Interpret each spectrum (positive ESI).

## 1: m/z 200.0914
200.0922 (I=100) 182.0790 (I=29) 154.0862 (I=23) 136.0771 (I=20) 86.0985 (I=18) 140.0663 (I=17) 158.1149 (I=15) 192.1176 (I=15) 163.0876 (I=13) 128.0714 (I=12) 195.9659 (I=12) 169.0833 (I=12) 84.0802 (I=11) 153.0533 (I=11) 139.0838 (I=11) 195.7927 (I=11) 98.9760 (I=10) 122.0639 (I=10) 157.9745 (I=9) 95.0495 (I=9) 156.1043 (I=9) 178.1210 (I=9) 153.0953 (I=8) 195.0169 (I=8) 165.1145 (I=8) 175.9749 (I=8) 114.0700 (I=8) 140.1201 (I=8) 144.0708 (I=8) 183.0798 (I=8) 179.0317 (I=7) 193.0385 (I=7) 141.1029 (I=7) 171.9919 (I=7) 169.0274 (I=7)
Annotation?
Ion formula C9H14NO4+; adduct and structure open. Retention time: 1.8 min.

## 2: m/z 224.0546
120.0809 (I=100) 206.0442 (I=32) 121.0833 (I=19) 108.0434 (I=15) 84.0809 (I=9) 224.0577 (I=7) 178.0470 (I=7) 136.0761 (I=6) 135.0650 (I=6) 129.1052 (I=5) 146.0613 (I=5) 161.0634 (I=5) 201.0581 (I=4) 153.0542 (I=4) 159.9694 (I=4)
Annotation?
Ion formula probably C10H10NO5+. The call may need more than this one scan. Confidence 0.68. Retention time: 1.8 min.
Assigned peaks: 206.0442: C10H8NO4+; 153.0542: C8H9O3+; 136.0761: C8H10NO+; 108.0434: C6H6NO+

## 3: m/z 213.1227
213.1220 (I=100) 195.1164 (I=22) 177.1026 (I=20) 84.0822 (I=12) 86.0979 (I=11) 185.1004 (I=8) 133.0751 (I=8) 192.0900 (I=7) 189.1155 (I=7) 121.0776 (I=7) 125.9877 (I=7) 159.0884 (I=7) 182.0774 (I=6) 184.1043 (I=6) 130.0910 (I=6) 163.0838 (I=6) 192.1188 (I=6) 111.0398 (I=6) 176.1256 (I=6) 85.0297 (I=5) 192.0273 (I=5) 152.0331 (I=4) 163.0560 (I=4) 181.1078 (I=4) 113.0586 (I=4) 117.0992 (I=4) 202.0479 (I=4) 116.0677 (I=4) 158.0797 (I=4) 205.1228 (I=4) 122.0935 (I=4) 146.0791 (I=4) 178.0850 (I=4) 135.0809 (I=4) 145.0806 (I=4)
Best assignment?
Ion formula probably C10H17N2O3+. Retention time: 1.8 min.

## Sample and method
Organism: Mus musculus
Instrument: maXis
Preparation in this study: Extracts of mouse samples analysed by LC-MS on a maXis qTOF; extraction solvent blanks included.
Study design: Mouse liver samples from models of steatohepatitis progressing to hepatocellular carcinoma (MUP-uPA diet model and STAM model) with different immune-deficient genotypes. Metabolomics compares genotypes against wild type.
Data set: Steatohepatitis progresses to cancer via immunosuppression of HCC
